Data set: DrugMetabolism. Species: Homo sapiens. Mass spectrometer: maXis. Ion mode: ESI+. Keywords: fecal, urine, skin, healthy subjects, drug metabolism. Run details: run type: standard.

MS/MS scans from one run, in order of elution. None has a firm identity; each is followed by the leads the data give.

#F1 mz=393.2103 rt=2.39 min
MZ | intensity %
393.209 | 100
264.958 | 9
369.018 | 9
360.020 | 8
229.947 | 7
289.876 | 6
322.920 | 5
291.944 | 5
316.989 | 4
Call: Composition C16H34NaO9+; not identified further. This ion alone may not settle the call.

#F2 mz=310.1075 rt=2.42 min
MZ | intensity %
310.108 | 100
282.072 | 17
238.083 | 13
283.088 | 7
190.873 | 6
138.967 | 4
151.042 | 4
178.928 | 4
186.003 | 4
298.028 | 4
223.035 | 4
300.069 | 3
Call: Ion formula probably C18H16NO4+. This scan alone may not settle the call.

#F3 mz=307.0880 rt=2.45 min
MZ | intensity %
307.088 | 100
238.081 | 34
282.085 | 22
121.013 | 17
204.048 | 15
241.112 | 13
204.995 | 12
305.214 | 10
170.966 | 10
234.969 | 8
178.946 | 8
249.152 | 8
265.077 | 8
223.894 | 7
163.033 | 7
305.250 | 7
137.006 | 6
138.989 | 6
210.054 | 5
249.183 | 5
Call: Ion formula probably C13H15N4O3S+. This scan alone may not settle the call.

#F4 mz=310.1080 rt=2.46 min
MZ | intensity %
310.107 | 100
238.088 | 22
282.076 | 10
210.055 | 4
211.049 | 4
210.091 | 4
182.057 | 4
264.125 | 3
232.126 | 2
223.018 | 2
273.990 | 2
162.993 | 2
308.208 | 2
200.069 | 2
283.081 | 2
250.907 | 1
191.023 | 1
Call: Ion formula probably C18H16NO4+. This scan alone may not settle the call.

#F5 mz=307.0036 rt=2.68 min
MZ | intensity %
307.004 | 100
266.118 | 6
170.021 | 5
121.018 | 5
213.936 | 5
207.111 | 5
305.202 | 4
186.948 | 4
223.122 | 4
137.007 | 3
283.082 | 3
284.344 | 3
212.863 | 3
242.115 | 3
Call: Ion formula probably C10H9ClN4NaO2S+. This ion alone may not settle the call.

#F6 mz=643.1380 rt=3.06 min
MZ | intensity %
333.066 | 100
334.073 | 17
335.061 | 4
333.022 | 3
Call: Ion formula probably C24H28N8NaO8S2+.

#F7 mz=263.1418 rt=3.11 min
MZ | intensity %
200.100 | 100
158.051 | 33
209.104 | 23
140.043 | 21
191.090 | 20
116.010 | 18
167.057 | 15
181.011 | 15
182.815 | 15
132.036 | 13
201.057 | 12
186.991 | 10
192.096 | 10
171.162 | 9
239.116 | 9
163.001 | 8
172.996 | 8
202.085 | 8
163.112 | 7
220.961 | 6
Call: Ion formula probably C17H20NaO+. This ion alone may not settle the call. Some main peaks are unassigned, so the spectrum may be mixed.

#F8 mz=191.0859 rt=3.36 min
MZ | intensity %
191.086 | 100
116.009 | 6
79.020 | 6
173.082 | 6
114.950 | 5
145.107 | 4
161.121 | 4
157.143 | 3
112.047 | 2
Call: Ion formula probably C15H11+. Possibly formed in the source.

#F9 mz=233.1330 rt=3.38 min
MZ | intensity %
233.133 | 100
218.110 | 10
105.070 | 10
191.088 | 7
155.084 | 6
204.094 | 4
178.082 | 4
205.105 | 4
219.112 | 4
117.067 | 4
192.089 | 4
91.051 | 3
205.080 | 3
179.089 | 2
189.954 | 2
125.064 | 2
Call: Composition C18H17+; not identified further. This scan alone may not settle the call.

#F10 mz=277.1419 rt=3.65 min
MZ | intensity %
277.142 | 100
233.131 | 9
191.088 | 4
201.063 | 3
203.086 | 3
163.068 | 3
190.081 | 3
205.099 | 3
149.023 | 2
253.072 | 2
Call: Ion formula probably C16H21O4+. This scan alone may not settle the call.

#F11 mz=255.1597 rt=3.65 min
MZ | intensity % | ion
195.138 | 100 | C12H19O2+ loss of C2H4O2
255.160 | 23 | C14H23O4+ precursor
196.143 | 18 | 
191.142 | 16 | C13H19O+ loss of CH2O2 + H2O
149.135 | 10 | 
167.145 | 9 | 
193.159 | 7 | C13H21O+ loss of CH2O3
151.146 | 6 | C11H19+
177.027 | 5 | 
137.099 | 4 | 
213.015 | 3 | 
194.993 | 3 | 
236.985 | 3 | 
194.159 | 3 | 
224.150 | 3 | 
121.101 | 3 | 
140.076 | 3 | 
96.032 | 3 | 
109.100 | 3 | 
125.095 | 2 | 
152.986 | 2 | 
209.980 | 2 | 
83.081 | 2 | 
139.073 | 2 | 
150.135 | 2 | 
123.079 | 2 | 
203.847 | 2 | 
163.150 | 2 | 
209.157 | 2 | 
Call: Likely formula C14H22O4 ([M+H]+, ion C14H23O4+).

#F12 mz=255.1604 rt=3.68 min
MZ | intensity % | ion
195.138 | 100 | C12H19O2+ loss of C2H4O2
151.149 | 35 | C11H19+
255.161 | 33 | 
213.008 | 22 | 
177.032 | 17 | 
149.132 | 15 | C11H17+
137.097 | 11 | C9H13O+
196.136 | 11 | 
195.002 | 10 | 
151.110 | 9 | C10H15O+
80.947 | 8 | 
242.054 | 7 | 
109.098 | 7 | 
173.087 | 7 | 
139.076 | 7 | C8H11O2+
174.990 | 7 | 
193.164 | 7 | 
102.090 | 7 | 
159.020 | 6 | 
163.078 | 6 | 
135.079 | 6 | C9H11O+
199.102 | 6 | 
95.085 | 6 | C7H11+
186.212 | 5 | 
135.112 | 5 | 
219.141 | 5 | 
133.989 | 4 | 
152.150 | 4 | 
239.169 | 4 | 
193.930 | 4 | 
253.176 | 4 | 
Call: Likely formula C14H22O4 ([M+H]+, ion C14H23O4+). This scan alone may not settle the call.

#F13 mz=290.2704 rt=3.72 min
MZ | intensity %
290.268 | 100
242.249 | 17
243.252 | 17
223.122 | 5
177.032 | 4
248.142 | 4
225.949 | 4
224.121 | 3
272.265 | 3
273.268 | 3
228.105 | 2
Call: Ion formula probably C16H36NO3+. This scan alone may not settle the call.

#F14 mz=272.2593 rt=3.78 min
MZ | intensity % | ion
254.249 | 100 | C16H32NO+ loss of H2O
272.259 | 61 | C16H34NO2+ precursor
255.251 | 19 | 
171.139 | 3 | 
195.138 | 3 | 
224.239 | 3 | 
100.077 | 2 | 
163.002 | 2 | 
Call: Composition C16H34NO2+; not identified further. This scan alone may not settle the call.

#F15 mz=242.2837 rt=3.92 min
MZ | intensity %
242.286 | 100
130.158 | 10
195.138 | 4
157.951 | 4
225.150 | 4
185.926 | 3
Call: Composition C16H36N+; not identified further.

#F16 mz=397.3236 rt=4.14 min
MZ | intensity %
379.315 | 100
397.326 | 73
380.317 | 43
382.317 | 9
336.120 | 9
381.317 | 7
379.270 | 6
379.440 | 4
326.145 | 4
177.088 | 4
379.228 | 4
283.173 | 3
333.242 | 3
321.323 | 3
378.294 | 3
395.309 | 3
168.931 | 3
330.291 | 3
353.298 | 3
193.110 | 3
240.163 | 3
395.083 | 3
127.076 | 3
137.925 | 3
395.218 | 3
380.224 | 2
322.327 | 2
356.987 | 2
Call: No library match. Candidate ion formulas, none certain: C24H46O2P+ (44% of fragment height); C23H45N2OS+ (48% of fragment height). Losses from the precursor: H2O to 379.315.
